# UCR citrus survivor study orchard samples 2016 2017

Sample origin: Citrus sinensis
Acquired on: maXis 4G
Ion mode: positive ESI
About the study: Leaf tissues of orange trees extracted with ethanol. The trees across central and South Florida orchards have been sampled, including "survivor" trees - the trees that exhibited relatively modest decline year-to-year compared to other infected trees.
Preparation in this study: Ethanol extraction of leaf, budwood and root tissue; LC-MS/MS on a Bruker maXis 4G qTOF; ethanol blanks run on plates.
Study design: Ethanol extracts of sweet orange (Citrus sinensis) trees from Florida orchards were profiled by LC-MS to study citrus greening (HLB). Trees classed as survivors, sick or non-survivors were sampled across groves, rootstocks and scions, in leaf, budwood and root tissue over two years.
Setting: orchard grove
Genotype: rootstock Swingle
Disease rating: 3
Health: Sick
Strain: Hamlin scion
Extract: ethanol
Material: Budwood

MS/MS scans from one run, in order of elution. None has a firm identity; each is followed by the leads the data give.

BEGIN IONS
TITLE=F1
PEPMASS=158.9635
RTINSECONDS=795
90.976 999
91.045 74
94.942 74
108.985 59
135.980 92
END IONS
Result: Reads as inorganic or metal-containing ion.

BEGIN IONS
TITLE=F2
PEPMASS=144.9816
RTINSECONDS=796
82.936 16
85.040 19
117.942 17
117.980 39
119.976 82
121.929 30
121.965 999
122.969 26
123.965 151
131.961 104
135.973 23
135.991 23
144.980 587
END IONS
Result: Reads as inorganic or metal-containing ion.

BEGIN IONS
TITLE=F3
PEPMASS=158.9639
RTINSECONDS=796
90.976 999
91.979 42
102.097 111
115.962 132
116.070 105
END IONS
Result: Probably not a sample metabolite as such: salt cluster ion, C2H2O4Na3+. A better scan would help confirm this.

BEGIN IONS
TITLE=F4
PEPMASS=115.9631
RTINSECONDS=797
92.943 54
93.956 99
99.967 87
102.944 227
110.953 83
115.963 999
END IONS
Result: Reads as inorganic or metal-containing ion.

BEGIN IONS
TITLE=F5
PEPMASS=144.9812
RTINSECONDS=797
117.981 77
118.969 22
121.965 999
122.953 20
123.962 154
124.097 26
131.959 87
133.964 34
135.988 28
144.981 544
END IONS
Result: Reads as inorganic or metal-containing ion.

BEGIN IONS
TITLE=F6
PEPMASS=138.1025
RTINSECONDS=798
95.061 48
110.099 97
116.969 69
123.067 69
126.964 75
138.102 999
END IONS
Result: Tentative composition C7H12N3+.

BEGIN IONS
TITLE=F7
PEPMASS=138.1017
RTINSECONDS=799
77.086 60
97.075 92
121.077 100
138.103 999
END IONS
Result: Tentative composition C7H12N3+. A better scan would help confirm this.

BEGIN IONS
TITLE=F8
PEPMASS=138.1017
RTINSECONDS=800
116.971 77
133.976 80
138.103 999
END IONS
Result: Tentative composition C7H12N3+. A better scan would help confirm this.
